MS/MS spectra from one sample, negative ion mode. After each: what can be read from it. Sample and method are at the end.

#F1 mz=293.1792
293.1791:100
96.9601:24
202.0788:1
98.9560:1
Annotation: [M-H]- of C14H30O4S; a weak lead is sodium-tetradecyl-sulfate, CCCCC(CC)CCC(CC(C)C)OS(=O)(=O)O or something close to it. Likely class: Organic sulfuric acids and derivatives. Confidence 0.51. Retention time: 0.6 min. Energy setting: 30.
Peak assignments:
293.1791 = precursor
96.9601 = HO4S-
Candidates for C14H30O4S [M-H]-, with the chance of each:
sodium-tetradecyl-sulfate, CCCCC(CC)CCC(CC(C)C)OS(=O)(=O)O: 41%
Myristyl sulfate, CCCCCCCCCCCCCCOS(=O)(=O)O: 8%
tetradecan-2-yl hydrogen sulfate, CCCCCCCCCCCCC(C)OS(=O)(=O)O: 3%
none of these: 48%

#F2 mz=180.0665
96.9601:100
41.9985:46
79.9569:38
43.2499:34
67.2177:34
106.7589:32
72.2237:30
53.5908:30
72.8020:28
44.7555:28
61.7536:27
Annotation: Tentative composition C9H10NO3-. Some main peaks are unassigned, so the spectrum may be mixed. Retention time: 0.6 min. Energy setting: 30.

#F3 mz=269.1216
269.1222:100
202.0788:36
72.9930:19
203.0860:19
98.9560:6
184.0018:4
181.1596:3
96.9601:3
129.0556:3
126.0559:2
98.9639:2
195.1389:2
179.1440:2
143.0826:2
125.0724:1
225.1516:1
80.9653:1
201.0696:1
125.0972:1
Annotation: By mass alone: 129.0556 C6H9O3-, 126.0559 C6H8NO2-, 72.9930 C2HO3-. Formula: undetermined. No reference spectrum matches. Retention time: 0.6 min. Energy setting: 30.

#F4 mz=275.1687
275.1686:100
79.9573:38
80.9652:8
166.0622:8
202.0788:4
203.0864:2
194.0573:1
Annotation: Ion C14H27O3S-, likely [M-H-H2O]- of C14H30O4S; structure open. Likely class: Organic sulfuric acids and derivatives. This ion alone may not settle the call. Confidence 0.85. Retention time: 0.6 min. Energy setting: 30.
Peak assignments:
275.1686 = precursor
80.9652 = HO3S-

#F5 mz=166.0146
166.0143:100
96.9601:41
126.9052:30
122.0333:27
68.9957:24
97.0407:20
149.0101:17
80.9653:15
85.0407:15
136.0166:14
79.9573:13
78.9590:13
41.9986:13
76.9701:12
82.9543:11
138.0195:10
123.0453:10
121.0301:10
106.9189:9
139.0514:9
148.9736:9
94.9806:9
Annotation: Tentative composition C7H4NO4-. Some main peaks are unassigned, so the spectrum may be mixed. The spectrum may be mixed. Retention time: 0.6 min. Energy setting: 30.

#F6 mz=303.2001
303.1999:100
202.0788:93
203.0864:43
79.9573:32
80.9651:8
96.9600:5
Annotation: Tentative composition C16H31O3S-. This ion alone may not settle the call. Some main peaks are unassigned, so the spectrum may be mixed. Retention time: 0.6 min. Energy setting: 30.

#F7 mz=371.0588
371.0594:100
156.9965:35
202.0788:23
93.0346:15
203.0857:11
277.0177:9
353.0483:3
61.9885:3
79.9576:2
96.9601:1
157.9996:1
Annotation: By mass alone: 93.0346 C6H5O-. Tentative formulas, best first: C13H16N4O5PS- (score 0.18, explains 93%). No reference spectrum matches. Retention time: 0.6 min. Energy setting: 30.

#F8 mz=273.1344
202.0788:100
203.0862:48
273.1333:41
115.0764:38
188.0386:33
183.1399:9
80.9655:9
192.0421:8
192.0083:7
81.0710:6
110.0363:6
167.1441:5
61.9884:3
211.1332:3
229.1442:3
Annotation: By mass alone: 167.1441 C11H19O-, 115.0764 C6H11O2-, 110.0363 C4H4N3O-, 81.0710 C6H9-. Formula: undetermined. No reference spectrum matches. Retention time: 0.7 min. Energy setting: 30.

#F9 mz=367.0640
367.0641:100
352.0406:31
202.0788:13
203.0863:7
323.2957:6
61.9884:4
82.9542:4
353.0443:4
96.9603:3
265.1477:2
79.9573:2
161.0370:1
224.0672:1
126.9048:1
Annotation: Tentative formulas, best first: C20H15O5S- (score 0.18, explains 50%). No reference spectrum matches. Retention time: 0.7 min. Energy setting: 30.

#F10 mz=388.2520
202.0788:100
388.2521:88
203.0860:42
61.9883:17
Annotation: Tentative formulas, best first: C20H38NO4S- (score 0.36, explains 81%). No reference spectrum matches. Retention time: 0.7 min. Energy setting: 30.

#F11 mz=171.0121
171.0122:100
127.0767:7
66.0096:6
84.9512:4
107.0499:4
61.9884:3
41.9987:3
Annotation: Tentative composition C7H7O3S-. Retention time: 0.7 min. Energy setting: 30.

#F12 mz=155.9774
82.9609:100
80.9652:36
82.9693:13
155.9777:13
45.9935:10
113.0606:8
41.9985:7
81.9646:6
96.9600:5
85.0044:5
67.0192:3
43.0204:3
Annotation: Likely inorganic or metal-containing ion. Confidence 0.80. Retention time: 0.7 min. Energy setting: 30.

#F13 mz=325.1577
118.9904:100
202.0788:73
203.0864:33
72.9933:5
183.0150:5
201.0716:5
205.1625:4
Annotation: By mass alone: 72.9933 C2HO3-. Tentative formulas, best first: C17H26O4P- (score 0.46, explains 81%). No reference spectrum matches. The spectrum may be mixed. Retention time: 0.7 min. Energy setting: 30.

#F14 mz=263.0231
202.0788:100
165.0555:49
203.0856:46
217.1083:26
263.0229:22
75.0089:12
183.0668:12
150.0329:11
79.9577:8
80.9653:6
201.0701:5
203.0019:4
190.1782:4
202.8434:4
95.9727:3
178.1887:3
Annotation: Probably not a sample metabolite as such: calcium adduct ion, CaC11H11O5-. Confidence 0.60. Retention time: 0.7 min. Energy setting: 30.

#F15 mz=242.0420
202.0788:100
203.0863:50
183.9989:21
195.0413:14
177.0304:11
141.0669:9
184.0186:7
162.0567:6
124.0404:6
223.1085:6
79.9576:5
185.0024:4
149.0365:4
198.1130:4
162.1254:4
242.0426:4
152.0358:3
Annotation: Tentative composition C8H8N3O6-. This ion alone may not settle the call. Some main peaks are unassigned, so the spectrum may be mixed. The spectrum may be mixed. Retention time: 0.7 min. Energy setting: 30.

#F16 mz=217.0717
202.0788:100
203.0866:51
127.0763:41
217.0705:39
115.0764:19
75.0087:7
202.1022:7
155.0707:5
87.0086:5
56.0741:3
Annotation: Tentative composition C9H13O6-. This ion alone may not settle the call. Some main peaks are unassigned, so the spectrum may be mixed. Retention time: 0.7 min. Energy setting: 30.

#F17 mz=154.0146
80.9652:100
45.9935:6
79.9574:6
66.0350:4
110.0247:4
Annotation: Ion C6H4NO4-, likely [M-H]- of C6H5NO4; structure open. Some main peaks are unassigned, so the spectrum may be mixed. The spectrum may be mixed. Retention time: 0.7 min. Energy setting: 30.

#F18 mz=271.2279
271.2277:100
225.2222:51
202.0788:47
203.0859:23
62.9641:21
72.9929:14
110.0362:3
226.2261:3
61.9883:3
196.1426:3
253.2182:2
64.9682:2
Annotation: Tentative composition C16H31O3-. Retention time: 0.7 min. Energy setting: 30.

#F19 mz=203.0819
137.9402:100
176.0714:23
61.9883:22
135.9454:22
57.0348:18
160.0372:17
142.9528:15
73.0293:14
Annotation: By mass alone: 73.0293 C3H5O2-, 57.0348 C3H5O-. Formula: undetermined. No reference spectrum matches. The spectrum may be mixed. Retention time: 0.7 min. Energy setting: 30.

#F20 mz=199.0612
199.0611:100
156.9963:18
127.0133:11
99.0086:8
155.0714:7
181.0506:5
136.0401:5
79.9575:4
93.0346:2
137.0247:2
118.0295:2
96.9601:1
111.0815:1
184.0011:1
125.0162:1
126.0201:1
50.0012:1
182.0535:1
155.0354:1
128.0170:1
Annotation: Tentative composition C9H11O5-. Retention time: 0.7 min. Energy setting: 30.

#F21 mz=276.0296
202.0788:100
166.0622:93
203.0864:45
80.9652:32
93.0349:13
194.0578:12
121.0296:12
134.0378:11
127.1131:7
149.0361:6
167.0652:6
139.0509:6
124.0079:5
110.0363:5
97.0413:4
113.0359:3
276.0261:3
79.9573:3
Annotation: Tentative composition C8H10N3O6S-. Confidence 0.75. Retention time: 0.8 min. Energy setting: 30.
Peak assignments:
194.0578 = C8H8N3O3- (loss of H2O3S)
166.0622 = C7H8N3O2-
149.0361 = C7H5N2O2-
139.0509 = C6H7N2O2-
124.0079 = C2H6NO3S-
121.0296 = C7H5O2-
110.0363 = C4H4N3O-
93.0349 = C6H5O-
80.9652 = HO3S-

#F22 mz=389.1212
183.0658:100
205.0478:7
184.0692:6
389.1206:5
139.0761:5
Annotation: Formula: undetermined. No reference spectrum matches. Retention time: 0.8 min. Energy setting: 30.

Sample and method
Instrument: Thermo Orbitrap Exploris 120
Run type: pooled QC
Sample: chromatography: HILIC; ACQUITY UPLC BEH Amide (150 x 2.1 mm, 1.7 μm); material: Tumor cells
Study: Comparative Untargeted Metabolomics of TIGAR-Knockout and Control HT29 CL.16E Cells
